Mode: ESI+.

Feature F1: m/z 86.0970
56.0505 / 9 C3H6N+,
57.0583 / 24,
58.0661 / 8 C3H8N+,
69.0345 / 8,
69.0708 / 96 C5H9+,
86.0972 / 100 C5H12N+ (precursor)
Call: Likely formula C5H11N ([M+H]+, ion C5H12N+). RT 871 s.

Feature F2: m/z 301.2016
67.0551 / 15 C5H7+,
81.0707 / 54 C6H9+,
95.0862 / 71 C7H11+,
97.0655 / 20 C6H9O+,
107.0861 / 17 C8H11+,
109.1018 / 88 C8H13+,
115.0759 / 29 C6H11O2+,
121.1017 / 23 C9H13+,
123.1173 / 16 C9H15+,
133.1016 / 16 C10H13+,
135.1172 / 30 C10H15+,
137.0965 / 18 C9H13O+,
139.0757 / 32 C8H11O2+,
145.1016 / 17 C11H13+,
153.0917 / 19 C9H13O2+,
159.1174 / 23 C12H15+,
161.1330 / 16 C12H17+,
173.1329 / 15 C13H17+,
201.1645 / 40 C15H21+,
205.1228 / 18 C13H17O2+,
219.1392 / 15 C14H19O2+,
219.1748 / 24 C15H23O+,
237.1854 / 34 C15H25O2+,
247.1701 / 36 C16H23O2+,
255.2114 / 100,
265.1808 / 25 C16H25O3+,
273.2222 / 24,
283.2083 / 20
Call: Likely formula C16H28O5 ([M+H]+, ion C16H29O5+). RT 872 s.

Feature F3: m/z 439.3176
67.0552 / 9 C5H7+,
72.0817 / 11 C4H10N+,
79.0550 / 11 C6H7+,
81.0707 / 10 C6H9+,
93.0706 / 21 C7H9+,
95.0862 / 7 C7H11+,
107.0862 / 12 C8H11+,
109.1017 / 8 C8H13+,
114.0919 / 56 C6H12NO+,
115.0872 / 19 C5H11N2O+,
121.1018 / 13 C9H13+,
131.1184 / 51 C6H15N2O+,
147.0809 / 12 C10H11O+,
149.1330 / 14 C11H17+,
157.0978 / 27 C7H13N2O2+,
171.1172 / 10 C13H15+,
185.0968 / 11 C13H13O+,
185.1327 / 6 C14H17+,
199.1126 / 7 C14H15O+,
227.1800 / 35 C17H23+,
237.1622 / 8,
245.1912 / 7 C17H25O+,
255.1750 / 100,
273.1858 / 8,
326.2484 / 10 C22H32NO+,
344.2588 / 10,
385.2864 / 16 C24H37N2O2+,
403.2966 / 25 C24H39N2O3+
Call: Likely formula C24H42N2O5 ([M+H]+, ion C24H43N2O5+). RT 874 s.

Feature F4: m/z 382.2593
60.0818 / 14 C3H10N+,
67.0552 / 4 C5H7+,
81.0707 / 7 C6H9+,
85.0292 / 35 C4H5O2+,
91.0550 / 6 C7H7+,
93.0707 / 5 C7H9+,
95.0863 / 9 C7H11+,
105.0705 / 6 C8H9+,
119.0862 / 9 C9H11+,
133.1017 / 4 C10H13+,
135.1173 / 8 C10H15+,
144.1024 / 5 C7H14NO2+,
161.1330 / 23 C12H17+,
232.1185 / 100 C10H18NO5+,
382.2604 / 33 C21H36NO5+ (precursor)
Call: Likely formula C21H35NO5 ([M+H]+, ion C21H36NO5+). Class: Fatty Acyls. RT 877 s.

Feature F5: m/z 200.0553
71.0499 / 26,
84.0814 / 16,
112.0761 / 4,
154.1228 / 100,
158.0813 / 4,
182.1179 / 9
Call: Fragments with one fitting formula: 71.0499 C4H7O+. RT 880 s.

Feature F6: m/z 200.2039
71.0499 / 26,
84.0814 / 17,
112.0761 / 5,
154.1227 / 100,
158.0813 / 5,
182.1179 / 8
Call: Not annotated. RT 880 s.

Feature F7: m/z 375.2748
67.0552 / 36 C5H7+,
81.0344 / 43 C5H5O+,
81.0708 / 100 C6H9+,
83.0500 / 49 C5H7O+,
85.0656 / 41 C5H9O+,
93.0707 / 43 C7H9+,
95.0499 / 42 C6H7O+,
95.0863 / 76 C7H11+,
97.0655 / 36 C6H9O+,
99.0812 / 27 C6H11O+,
107.0862 / 59 C8H11+,
109.0291 / 82 C6H5O2+,
109.0654 / 39 C7H9O+,
109.1019 / 72 C8H13+,
111.0811 / 62 C7H11O+,
115.0761 / 30 C6H11O2+,
119.0860 / 29 C9H11+,
121.1018 / 57 C9H13+,
123.1175 / 45 C9H15+,
133.1017 / 33 C10H13+,
135.1174 / 55 C10H15+,
137.1330 / 25 C10H17+,
147.1174 / 34 C11H15+,
149.1330 / 82 C11H17+,
159.1174 / 51 C12H15+,
177.1280 / 30 C12H17O+,
195.1385 / 37 C12H19O2+,
247.1703 / 25
Call: Likely formula C20H38O6 ([M+H]+, ion C20H39O6+). RT 880 s.

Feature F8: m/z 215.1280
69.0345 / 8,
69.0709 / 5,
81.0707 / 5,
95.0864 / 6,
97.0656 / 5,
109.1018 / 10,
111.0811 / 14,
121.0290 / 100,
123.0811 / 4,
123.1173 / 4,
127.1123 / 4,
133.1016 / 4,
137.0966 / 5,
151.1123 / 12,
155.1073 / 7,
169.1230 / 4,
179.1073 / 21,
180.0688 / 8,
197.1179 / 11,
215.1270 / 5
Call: Likely formula C11H18O4 ([M+H]+, ion C11H19O4+). RT 881 s.

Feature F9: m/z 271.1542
81.0708 / 23 C6H9+,
95.0863 / 28 C7H11+,
97.0655 / 29 C6H9O+,
99.0811 / 25 C6H11O+,
101.0063 / 68,
101.0605 / 23 C5H9O2+,
107.0862 / 29 C8H11+,
109.0655 / 28 C7H9O+,
109.1019 / 30 C8H13+,
111.0811 / 50 C7H11O+,
115.0761 / 22 C6H11O2+,
121.1018 / 22 C9H13+,
123.0810 / 73 C8H11O+,
133.1018 / 25 C10H13+,
135.0809 / 32 C9H11O+,
137.0601 / 42 C8H9O2+,
151.1123 / 23 C10H15O+,
153.0915 / 68 C9H13O2+,
175.1124 / 44 C12H15O+,
189.1284 / 24 C13H17O+,
193.1233 / 50 C12H17O2+,
195.1023 / 100 C11H15O3+,
199.0759 / 31,
207.1387 / 28 C13H19O2+,
217.1230 / 45 C14H17O2+,
235.1337 / 64 C14H19O3+,
235.1697 / 31,
253.1439 / 37 C14H21O4+
Call: Likely formula C14H22O5 ([M+H]+, ion C14H23O5+). RT 881 s.

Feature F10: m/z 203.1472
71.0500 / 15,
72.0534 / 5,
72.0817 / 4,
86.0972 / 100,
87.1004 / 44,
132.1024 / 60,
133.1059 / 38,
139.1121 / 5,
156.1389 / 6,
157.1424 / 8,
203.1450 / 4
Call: Likely formula C10H19NO3 ([M+H]+, ion C10H20NO3+). Class: Carboxylic acids and derivatives. The selected precursor is its M+1 isotope peak. RT 884 s.

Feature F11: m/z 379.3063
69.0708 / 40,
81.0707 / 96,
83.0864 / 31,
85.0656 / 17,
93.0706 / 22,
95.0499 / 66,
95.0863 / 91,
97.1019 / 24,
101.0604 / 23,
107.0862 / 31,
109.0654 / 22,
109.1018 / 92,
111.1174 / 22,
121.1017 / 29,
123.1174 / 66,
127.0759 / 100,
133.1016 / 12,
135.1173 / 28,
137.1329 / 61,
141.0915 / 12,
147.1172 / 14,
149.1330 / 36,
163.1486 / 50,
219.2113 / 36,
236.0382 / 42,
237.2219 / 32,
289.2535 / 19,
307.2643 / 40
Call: Fragments with one fitting formula: 163.1486 C12H19+, 149.1330 C11H17+, 147.1172 C11H15+, 141.0915 C8H13O2+, 137.1329 C10H17+, 135.1173 C10H15+, 133.1016 C10H13+, 127.0759 C7H11O2+, 123.1174 C9H15+, 121.1017 C9H13+, 111.1174 C8H15+, 109.1018 C8H13+, 109.0654 C7H9O+, 107.0862 C8H11+, 101.0604 C5H9O2+, 97.1019 C7H13+, 95.0863 C7H11+, 95.0499 C6H7O+, 93.0706 C7H9+, 85.0656 C5H9O+, 83.0864 C6H11+, 81.0707 C6H9+, 69.0708 C5H9+. RT 884 s.

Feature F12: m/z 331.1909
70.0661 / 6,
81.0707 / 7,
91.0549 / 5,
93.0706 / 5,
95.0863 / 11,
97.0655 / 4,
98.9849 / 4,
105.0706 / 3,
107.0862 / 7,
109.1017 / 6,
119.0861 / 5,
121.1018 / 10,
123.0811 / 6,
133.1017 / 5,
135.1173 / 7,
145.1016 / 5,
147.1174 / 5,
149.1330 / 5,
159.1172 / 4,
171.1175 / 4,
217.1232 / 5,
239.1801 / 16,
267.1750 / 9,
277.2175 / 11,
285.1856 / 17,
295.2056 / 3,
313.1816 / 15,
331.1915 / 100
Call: Precursor loses H2O to 313.1816, CH2O2 to 285.1856, CH2O2 + H2O to 267.1750. Fragments with one fitting formula: 171.1175 C13H15+, 159.1172 C12H15+, 149.1330 C11H17+, 147.1174 C11H15+, 145.1016 C11H13+, 135.1173 C10H15+, 133.1017 C10H13+, 123.0811 C8H11O+, 121.1018 C9H13+, 119.0861 C9H11+, 109.1017 C8H13+, 107.0862 C8H11+, 105.0706 C8H9+, 97.0655 C6H9O+, 95.0863 C7H11+, 93.0706 C7H9+, 91.0549 C7H7+, 81.0707 C6H9+, 70.0661 C4H8N+. Commonly read as 91.0549 (benzyl or tropylium), 70.0661 (proline immonium), though other structures fit. RT 885 s.

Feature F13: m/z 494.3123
67.0551 / 11 C5H7+,
81.0707 / 15 C6H9+,
93.0706 / 8 C7H9+,
95.0862 / 10 C7H11+,
107.0862 / 8 C8H11+,
109.1018 / 14 C8H13+,
125.0965 / 10 C8H13O+,
133.1017 / 7 C10H13+,
135.1174 / 9 C10H15+,
136.0760 / 15 C8H10NO+,
151.1122 / 10 C10H15O+,
157.0652 / 7 C11H9O+,
165.0551 / 20 C9H9O3+,
173.1176 / 7 C9H17O3+,
182.0818 / 16 C9H12NO3+,
203.0708 / 10 C12H11O3+,
241.1597 / 9 C17H21O+,
245.1542 / 54 C16H21O2+,
258.1859 / 52 C17H24NO+,
277.2170 / 25 C18H29O2+,
287.1650 / 100 C18H23O3+,
304.1917 / 18 C18H26NO3+,
312.1967 / 54,
313.1797 / 18,
330.2072 / 25 C20H28NO3+,
394.2754 / 10 C26H36NO2+,
395.2591 / 15 C26H35O3+,
412.2858 / 8 C26H38NO3+
Call: Likely formula C27H43NO7 ([M+H]+, ion C27H44NO7+). RT 885 s.

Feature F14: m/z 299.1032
70.0660 / 13 C4H8N+,
81.0707 / 6 C6H9+,
86.0972 / 14,
93.0706 / 5 C7H9+,
95.0862 / 6,
97.0655 / 4 C6H9O+,
107.0861 / 6 C8H11+,
109.0654 / 5 C7H9O+,
109.1017 / 6,
112.0400 / 5 C5H6NO2+,
116.0712 / 37,
121.1018 / 5,
123.0811 / 5 C8H11O+,
133.1017 / 7,
154.0503 / 31 C7H8NO3+,
154.1232 / 5,
156.1388 / 6,
170.0605 / 16 C11H8NO+,
182.0454 / 28 C8H8NO4+,
198.0556 / 6 C12H8NO2+,
200.0562 / 14,
225.1028 / 12 C14H13N2O+,
225.1642 / 5,
253.1957 / 13,
263.1649 / 5,
271.1086 / 100 C15H15N2O3+,
299.1037 / 31 C16H15N2O4+ (precursor)
Call: Tentative composition C16H15N2O4+. RT 886 s.

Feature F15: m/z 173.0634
57.0345 / 5 C3H5O+,
61.0117 / 31 C2H5S+,
67.0552 / 51 C5H7+,
71.0501 / 6 C4H7O+,
71.0865 / 11 C5H11+,
79.0551 / 6 C6H7+,
81.0707 / 14 C6H9+,
83.0864 / 6 C6H11+,
85.0656 / 5 C5H9O+,
95.0863 / 11 C7H11+,
97.0655 / 11 C6H9O+,
99.0812 / 13 C6H11O+,
109.1018 / 96 C8H13+,
113.0603 / 5 C6H9O2+,
117.0918 / 5,
119.0861 / 7,
125.0602 / 100 C7H9O2+,
127.1122 / 4,
129.0704 / 4,
137.0965 / 5,
141.0550 / 5,
155.0709 / 4,
155.1071 / 11,
173.0632 / 15 C8H13O2S+ (precursor)
Call: Likely formula C8H12O2S ([M+H]+, ion C8H13O2S+). RT 888 s.

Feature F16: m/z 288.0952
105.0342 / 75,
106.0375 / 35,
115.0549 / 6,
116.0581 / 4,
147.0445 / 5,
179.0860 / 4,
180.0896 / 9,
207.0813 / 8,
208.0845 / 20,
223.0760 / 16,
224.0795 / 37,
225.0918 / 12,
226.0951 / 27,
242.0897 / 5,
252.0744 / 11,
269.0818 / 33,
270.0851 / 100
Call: Precursor loses H2O to 270.0851, 2 H2O to 252.0744, CH2O2 + H2O to 224.0795. RT 890 s.

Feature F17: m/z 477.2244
57.0345 / 29 C3H5O+,
69.0708 / 10 C5H9+,
71.0865 / 5 C5H11+,
75.0449 / 39 C3H7O2+,
81.0707 / 43 C6H9+,
93.0553 / 94 C3H9O3+,
99.0811 / 35 C6H11O+,
106.0658 / 50 C7H8N+,
117.0916 / 58 C6H13O2+,
132.0449 / 100 C8H6NO+,
135.1020 / 88 C6H15O3+,
150.0555 / 14 C8H8NO2+,
206.0819 / 4 C11H12NO3+,
225.1029 / 44 C14H13N2O+,
269.0929 / 30 C15H13N2O3+,
325.1188 / 7,
343.1297 / 7 C18H19N2O5+,
367.1673 / 6 C21H23N2O4+,
459.2147 / 8 C24H31N2O7+
Call: Likely formula C24H32N2O8 ([M+H]+, ion C24H33N2O8+). Class: Benzene and substituted derivatives. RT 891 s.

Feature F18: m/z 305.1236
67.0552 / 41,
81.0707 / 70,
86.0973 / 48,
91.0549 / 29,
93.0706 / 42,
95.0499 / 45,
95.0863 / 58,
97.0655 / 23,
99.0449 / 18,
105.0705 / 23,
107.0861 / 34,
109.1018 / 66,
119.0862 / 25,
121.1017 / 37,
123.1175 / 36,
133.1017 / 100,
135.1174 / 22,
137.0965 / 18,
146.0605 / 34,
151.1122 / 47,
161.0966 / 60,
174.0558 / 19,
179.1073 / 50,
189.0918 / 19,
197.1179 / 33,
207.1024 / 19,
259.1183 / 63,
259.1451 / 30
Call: Precursor loses CH2O2 to 259.1183. Fragments with one fitting formula: 109.1018 C8H13+, 107.0861 C8H11+, 105.0705 C8H9+, 99.0449 C5H7O2+, 97.0655 C6H9O+, 95.0863 C7H11+, 95.0499 C6H7O+, 93.0706 C7H9+, 91.0549 C7H7+, 86.0973 C5H12N+, 81.0707 C6H9+, 67.0552 C5H7+. Commonly read as 91.0549 (benzyl or tropylium), 86.0973 (leucine or isoleucine immonium), though other structures fit. RT 892 s.

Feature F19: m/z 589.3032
299.1401 / 7 C17H19N2O3+,
346.1924 / 8 C22H24N3O+,
348.2081 / 29 C22H26N3O+,
392.1982 / 16 C23H26N3O3+,
405.2067 / 7,
406.2137 / 16 C24H28N3O3+,
421.2375 / 22 C25H31N3O3+•,
447.2173 / 9,
464.2197 / 100 C26H30N3O5+,
465.2271 / 38 C26H31N3O5+•,
466.2347 / 11 C26H32N3O5+
Call: Likely formula C33H40N4O6 ([M+H]+, ion C33H41N4O6+). Class: Tetrapyrroles and derivatives. RT 893 s.
Possible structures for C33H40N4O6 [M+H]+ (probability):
0.13 CC=C1C(=CC2=NC(=Cc3[nH]c(CC4NC(=O)C(CC)=C4C)c(C)c3CCC(=O)O)C(CCC(=O)O)=C2C)NC(=O)C1C (in silico)
0.87 none of these

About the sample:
Organism: Mus musculus
Acquired on: Q-Exactive
Study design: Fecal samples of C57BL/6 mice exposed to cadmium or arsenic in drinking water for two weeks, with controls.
Medium: drinking water
Material: feces
Strain: C57BL/6
Time: 2 weeks exposure
Method: nanoLC Q-Exactive positive DDA
Title: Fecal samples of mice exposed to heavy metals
